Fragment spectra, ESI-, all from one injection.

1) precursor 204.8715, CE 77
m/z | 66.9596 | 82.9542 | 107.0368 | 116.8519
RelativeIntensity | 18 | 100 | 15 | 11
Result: Likely inorganic or metal-containing ion. Retention time: 2.5 min.

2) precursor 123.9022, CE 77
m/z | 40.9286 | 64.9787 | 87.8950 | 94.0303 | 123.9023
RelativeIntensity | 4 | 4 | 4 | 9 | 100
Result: Likely inorganic or metal-containing ion. Retention time: 12.2 min.

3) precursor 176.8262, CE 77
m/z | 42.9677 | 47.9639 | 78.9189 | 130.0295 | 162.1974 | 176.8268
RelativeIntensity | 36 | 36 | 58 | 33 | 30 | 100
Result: Likely inorganic or metal-containing ion. Retention time: 6.3 min.

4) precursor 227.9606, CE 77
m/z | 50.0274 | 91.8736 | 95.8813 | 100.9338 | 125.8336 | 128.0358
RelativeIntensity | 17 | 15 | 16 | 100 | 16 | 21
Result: Likely inorganic or metal-containing ion. The spectrum may be mixed. Retention time: 11.5 min.

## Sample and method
Source: Escherichia coli
MS platform: Thermo Orbitrap Exploris 240
Material: bacterial cell pellet
Strain: clinical isolate
Time: 2 h
Dose: 4x MIC
Title: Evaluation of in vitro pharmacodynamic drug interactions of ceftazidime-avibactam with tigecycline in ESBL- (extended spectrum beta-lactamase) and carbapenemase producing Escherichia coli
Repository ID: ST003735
